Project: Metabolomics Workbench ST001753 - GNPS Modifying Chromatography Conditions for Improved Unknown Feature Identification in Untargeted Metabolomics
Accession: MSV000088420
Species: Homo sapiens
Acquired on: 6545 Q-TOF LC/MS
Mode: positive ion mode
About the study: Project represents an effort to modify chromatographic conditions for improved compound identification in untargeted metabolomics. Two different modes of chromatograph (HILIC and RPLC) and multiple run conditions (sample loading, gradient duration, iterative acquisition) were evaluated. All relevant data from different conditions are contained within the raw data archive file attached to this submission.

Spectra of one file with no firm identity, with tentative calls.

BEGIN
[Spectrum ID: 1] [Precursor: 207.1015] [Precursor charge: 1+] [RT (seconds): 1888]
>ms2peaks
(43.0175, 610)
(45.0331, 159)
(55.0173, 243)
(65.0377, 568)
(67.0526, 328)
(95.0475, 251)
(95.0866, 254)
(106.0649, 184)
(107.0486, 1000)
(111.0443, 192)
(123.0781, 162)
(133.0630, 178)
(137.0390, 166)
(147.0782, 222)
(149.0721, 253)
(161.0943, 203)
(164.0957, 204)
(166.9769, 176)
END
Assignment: Composition C12H15O3+; not identified further.

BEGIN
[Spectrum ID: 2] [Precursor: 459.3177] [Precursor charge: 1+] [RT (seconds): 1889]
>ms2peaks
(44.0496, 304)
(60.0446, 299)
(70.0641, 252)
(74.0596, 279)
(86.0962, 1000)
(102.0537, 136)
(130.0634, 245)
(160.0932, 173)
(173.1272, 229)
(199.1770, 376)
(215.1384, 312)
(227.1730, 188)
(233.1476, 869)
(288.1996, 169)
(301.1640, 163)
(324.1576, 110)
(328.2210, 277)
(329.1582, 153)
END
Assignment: Best ion formula, uncertain: C22H43N4O6+.
Peak assignments: 44.0496: C2H6N+ | 60.0446: C2H6NO+ | 70.0641: C4H8N+ | 74.0596: C3H8NO+ | 86.0962: C5H12N+ | 173.1272: C8H17N2O2+ | 215.1384: C10H19N2O3+ | 301.1640: C15H25O6+ | 328.2210: C16H30N3O4+ | 329.1582: C14H23N3O6+•

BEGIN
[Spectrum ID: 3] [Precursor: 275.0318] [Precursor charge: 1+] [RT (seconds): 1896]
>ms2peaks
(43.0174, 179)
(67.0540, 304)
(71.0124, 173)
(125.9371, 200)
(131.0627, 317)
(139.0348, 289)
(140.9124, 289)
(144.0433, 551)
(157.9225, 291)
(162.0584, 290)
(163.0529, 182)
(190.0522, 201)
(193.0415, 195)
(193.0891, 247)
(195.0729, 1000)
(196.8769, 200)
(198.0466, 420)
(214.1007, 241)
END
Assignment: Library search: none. Formula: undetermined. Fragments with one fitting formula: 71.0124 C3H3O2+, 67.0540 C5H7+, 43.0174 C2H3O+.

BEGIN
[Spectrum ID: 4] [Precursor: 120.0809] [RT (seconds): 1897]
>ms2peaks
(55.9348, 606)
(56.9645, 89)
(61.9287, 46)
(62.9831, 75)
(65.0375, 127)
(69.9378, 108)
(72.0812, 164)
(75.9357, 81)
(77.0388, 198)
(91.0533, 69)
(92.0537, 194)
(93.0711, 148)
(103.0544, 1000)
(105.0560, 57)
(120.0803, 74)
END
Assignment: Best ion formula, uncertain: C8H10N+. Another ion of the same compound would help confirm this.
Peak assignments: 65.0375: C5H5+ (loss of C3H5N) | 77.0388: C6H5+ (loss of C2H5N) | 91.0533: C7H7+ (loss of CH3N) | 103.0544: C8H7+ (loss of NH3) | 120.0803: precursor

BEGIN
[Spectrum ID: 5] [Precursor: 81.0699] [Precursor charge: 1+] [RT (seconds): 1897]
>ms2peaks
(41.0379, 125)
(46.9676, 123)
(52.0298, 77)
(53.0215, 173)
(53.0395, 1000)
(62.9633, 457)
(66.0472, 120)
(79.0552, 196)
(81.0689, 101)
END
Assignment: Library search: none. Formula: undetermined. Precursor loses C2H4 to 53.0395. Fragments with one fitting formula: 41.0379 C3H5+.

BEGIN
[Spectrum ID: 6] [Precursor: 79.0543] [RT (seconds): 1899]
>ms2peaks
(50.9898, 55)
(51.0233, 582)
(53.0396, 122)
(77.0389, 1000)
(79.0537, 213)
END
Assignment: Best ion formula, uncertain: C6H7+.

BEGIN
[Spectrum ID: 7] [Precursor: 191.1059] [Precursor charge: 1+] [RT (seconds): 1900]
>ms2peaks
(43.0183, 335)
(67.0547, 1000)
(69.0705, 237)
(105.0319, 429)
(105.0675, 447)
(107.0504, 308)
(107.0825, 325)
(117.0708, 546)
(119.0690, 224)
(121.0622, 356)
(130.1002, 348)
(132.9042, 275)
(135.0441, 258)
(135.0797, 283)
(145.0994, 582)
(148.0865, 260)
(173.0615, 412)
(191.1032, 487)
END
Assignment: Best ion formula, uncertain: C12H15O2+.

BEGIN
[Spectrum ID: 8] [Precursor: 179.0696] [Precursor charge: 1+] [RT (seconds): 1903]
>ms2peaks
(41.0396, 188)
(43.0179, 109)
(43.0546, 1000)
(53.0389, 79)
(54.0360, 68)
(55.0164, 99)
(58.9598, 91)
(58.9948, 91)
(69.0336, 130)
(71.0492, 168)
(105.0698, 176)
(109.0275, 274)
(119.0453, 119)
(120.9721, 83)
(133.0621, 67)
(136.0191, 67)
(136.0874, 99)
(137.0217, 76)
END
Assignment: Best ion formula, uncertain: C10H11O3+.
Peak assignments: 43.0179: C2H3O+ | 43.0546: C3H7+ | 53.0389: C4H5+ | 69.0336: C4H5O+ | 71.0492: C4H7O+ | 105.0698: C8H9+ (loss of C2H2O3) | 109.0275: C6H5O2+ (loss of C4H6O)

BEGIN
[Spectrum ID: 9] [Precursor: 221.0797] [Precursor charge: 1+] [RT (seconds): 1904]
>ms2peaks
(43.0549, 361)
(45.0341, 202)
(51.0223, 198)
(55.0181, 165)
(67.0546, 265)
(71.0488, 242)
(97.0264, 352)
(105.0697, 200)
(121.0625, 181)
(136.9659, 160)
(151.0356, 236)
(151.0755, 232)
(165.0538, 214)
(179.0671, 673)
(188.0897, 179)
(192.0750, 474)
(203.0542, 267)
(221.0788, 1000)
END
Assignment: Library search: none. Formula: undetermined. Fragments with one fitting formula: 151.0755 C9H11O2+, 105.0697 C8H9+, 71.0488 C4H7O+, 67.0546 C5H7+, 55.0181 C3H3O+, 51.0223 C4H3+.

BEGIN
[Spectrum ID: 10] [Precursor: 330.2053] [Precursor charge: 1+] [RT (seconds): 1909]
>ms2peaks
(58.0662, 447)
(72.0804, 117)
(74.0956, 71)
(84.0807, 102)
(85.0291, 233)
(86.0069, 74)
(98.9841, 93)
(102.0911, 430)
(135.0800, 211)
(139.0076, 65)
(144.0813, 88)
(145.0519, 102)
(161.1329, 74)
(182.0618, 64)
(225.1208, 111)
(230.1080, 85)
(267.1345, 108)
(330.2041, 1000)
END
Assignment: Ion C20H28NO3+, likely [M+H]+ of C20H27NO3; structure open.

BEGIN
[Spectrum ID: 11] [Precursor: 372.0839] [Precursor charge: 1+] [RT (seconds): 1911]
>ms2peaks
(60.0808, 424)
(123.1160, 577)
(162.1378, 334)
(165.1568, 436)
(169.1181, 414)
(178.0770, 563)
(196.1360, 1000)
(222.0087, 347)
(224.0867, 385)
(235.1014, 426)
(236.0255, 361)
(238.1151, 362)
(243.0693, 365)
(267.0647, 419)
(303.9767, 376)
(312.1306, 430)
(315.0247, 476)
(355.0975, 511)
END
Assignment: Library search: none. Formula: undetermined. Fragments with one fitting formula: 123.1160 C9H15+, 60.0808 C3H10N+.

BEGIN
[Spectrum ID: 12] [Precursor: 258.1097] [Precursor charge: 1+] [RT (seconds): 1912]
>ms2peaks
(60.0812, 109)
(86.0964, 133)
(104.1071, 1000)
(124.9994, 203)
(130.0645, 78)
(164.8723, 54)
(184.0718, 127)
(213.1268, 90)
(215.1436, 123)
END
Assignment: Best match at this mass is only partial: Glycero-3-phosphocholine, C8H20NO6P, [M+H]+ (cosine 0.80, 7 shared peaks). Ranked ion formulas (unconfirmed): C8H21NO6P+, score 0.39. Fragments with one fitting formula: 130.0645 C9H8N+, 104.1071 C5H14NO+, 86.0964 C5H12N+, 60.0812 C3H10N+.

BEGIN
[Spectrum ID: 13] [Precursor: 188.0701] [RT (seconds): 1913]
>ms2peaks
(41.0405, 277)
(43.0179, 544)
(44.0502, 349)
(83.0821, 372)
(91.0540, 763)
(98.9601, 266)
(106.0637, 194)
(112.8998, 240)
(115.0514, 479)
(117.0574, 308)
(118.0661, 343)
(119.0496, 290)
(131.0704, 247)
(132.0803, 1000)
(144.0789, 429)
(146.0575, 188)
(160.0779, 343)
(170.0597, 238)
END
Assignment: Composition C11H10NO2+; not identified further.

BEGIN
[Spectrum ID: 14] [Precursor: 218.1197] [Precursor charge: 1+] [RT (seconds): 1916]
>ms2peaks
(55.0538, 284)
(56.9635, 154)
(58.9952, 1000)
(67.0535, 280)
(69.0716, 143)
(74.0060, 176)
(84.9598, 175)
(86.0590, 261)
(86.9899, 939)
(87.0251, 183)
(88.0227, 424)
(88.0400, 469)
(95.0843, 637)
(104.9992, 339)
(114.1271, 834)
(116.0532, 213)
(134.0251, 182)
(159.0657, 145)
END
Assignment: Best ion formula, uncertain: C10H20NO2S+. This spectrum alone may not be enough to confirm it.
Possible structures for C10H19NO2S [M+H]+ (probability): 2-hexyl-1,3-thiazolidine-4-carboxylic acid, CCCCCCC1NC(C(=O)O)CS1: 28% | none of these: 72%
Peak assignments: 55.0538: C4H7+ | 58.9952: C2H3S+ | 67.0535: C5H7+ | 74.0060: C2H4NS+ | 86.0590: C4H8NO+ | 86.9899: C3H3OS+ | 87.0251: C4H7S+ | 88.0400: C3H6NO2+ | 114.1271: C7H16N+ | 116.0532: C5H10NS+

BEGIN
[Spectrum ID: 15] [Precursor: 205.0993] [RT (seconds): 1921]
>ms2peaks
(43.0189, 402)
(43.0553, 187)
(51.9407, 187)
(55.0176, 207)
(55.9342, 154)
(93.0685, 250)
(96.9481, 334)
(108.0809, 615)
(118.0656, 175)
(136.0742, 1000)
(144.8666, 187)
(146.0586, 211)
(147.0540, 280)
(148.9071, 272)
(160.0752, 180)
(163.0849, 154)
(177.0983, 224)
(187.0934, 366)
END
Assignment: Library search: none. Formula: undetermined. Fragments with one fitting formula: 55.0176 C3H3O+.

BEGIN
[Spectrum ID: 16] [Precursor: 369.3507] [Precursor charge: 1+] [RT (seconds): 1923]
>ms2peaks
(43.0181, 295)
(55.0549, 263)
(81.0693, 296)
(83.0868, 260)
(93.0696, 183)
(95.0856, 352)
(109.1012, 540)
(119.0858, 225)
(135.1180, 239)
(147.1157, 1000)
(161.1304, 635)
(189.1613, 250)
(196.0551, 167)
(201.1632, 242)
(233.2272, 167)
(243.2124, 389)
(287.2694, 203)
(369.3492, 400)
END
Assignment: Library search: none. Formula: undetermined. Fragments with one fitting formula: 119.0858 C9H11+, 109.1012 C8H13+, 95.0856 C7H11+, 93.0696 C7H9+, 81.0693 C6H9+, 43.0181 C2H3O+.

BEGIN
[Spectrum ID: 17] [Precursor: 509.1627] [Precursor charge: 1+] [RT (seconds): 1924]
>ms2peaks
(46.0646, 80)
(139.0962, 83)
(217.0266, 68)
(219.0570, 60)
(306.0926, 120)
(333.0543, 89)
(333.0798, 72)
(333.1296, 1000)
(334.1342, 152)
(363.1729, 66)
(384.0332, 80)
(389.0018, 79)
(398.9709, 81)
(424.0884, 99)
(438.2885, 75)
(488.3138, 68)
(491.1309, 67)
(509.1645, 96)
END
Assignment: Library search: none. Formula: undetermined. Precursor loses C6H8O6 to 333.1296. Fragments with one fitting formula: 46.0646 C2H8N+.

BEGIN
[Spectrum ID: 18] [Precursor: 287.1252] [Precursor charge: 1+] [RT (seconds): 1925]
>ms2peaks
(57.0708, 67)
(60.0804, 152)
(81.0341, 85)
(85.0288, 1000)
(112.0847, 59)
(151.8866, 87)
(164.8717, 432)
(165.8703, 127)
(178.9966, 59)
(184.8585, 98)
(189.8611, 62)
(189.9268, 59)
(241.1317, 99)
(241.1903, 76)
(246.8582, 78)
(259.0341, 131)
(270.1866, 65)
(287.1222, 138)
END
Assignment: Best ion formula, uncertain: C15H20NaO4+.
Peak assignments: 81.0341: C5H5O+ | 85.0288: C4H5O2+ | 287.1222: precursor

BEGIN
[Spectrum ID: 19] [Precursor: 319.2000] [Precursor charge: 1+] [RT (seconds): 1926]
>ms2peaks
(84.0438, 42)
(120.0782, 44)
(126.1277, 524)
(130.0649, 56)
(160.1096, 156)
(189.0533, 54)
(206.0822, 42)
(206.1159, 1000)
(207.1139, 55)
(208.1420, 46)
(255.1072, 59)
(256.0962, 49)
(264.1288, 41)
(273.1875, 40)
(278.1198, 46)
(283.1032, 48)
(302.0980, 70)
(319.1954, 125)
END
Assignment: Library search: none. Formula: undetermined. Fragments with one fitting formula: 130.0649 C9H8N+, 126.1277 C8H16N+.

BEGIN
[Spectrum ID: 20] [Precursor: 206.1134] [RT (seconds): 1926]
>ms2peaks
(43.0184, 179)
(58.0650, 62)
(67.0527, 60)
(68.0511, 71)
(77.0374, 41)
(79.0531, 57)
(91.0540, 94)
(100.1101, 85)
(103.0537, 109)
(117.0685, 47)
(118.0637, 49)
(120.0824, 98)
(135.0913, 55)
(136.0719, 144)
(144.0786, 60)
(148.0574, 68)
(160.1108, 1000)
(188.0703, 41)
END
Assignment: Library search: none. Formula: undetermined. Fragments with one fitting formula: 58.0650 C3H8N+, 43.0184 C2H3O+.

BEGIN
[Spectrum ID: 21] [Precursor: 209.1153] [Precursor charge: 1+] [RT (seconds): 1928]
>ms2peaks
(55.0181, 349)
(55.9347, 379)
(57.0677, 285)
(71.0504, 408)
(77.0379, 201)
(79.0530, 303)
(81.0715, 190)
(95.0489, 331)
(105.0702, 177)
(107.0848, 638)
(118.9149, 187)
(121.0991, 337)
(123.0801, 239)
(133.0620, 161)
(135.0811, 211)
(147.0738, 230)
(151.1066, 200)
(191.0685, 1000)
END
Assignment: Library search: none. Formula: undetermined. Fragments with one fitting formula: 123.0801 C8H11O+, 107.0848 C8H11+, 95.0489 C6H7O+, 77.0379 C6H5+, 55.0181 C3H3O+.

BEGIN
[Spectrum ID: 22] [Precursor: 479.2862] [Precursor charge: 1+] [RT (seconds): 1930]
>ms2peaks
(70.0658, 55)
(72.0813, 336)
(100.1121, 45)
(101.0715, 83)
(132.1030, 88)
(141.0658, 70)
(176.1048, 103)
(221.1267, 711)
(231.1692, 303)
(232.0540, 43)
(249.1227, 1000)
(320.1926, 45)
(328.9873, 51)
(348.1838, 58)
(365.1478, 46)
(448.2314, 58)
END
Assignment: Best ion formula, uncertain: C24H39N4O6+.
Peak assignments: 70.0658: C4H8N+ | 72.0813: C4H10N+ | 100.1121: C6H14N+ | 101.0715: C4H9N2O+ | 141.0658: C6H9N2O2+ | 231.1692: C11H23N2O3+ | 249.1227: C13H17N2O3+

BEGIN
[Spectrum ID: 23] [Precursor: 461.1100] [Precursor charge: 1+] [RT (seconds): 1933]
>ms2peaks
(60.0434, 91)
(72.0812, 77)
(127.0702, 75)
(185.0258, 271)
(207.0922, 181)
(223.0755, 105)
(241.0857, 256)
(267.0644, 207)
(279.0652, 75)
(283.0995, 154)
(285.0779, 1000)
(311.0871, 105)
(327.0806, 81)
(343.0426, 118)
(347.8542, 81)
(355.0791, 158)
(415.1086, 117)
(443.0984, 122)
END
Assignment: Best ion formula, uncertain: C22H22ClN2O7+.
Peak assignments: 60.0434: C2H6NO+ | 72.0812: C4H10N+ | 223.0755: C15H11O2+ | 241.0857: C15H13O3+ | 267.0644: C16H11O4+ | 279.0652: C17H11O4+ | 283.0995: C17H16ClN2+ | 285.0779: C16H14ClN2O+ | 311.0871: C13H15N2O7+ | 355.0791: C19H15O7+ | 443.0984: C22H20ClN2O6+ (loss of H2O)

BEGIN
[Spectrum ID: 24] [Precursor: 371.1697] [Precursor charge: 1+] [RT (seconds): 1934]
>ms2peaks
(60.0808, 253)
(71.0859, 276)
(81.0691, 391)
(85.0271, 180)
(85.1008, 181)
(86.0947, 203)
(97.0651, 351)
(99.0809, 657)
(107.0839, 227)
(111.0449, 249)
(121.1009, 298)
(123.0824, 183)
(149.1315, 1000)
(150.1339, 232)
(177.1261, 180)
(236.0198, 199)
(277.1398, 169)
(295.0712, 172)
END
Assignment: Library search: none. Formula: undetermined. Fragments with one fitting formula: 149.1315 C11H17+, 121.1009 C9H13+, 99.0809 C6H11O+, 97.0651 C6H9O+, 85.1008 C6H13+, 81.0691 C6H9+, 71.0859 C5H11+, 60.0808 C3H10N+.

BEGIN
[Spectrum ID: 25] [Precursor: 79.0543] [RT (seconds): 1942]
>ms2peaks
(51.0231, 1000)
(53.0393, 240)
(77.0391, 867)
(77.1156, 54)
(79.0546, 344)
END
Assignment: Best ion formula, uncertain: C6H7+.
Peak assignments: 51.0231: C4H3+ (loss of C2H4) | 53.0393: C4H5+ (loss of C2H2) | 79.0546: precursor
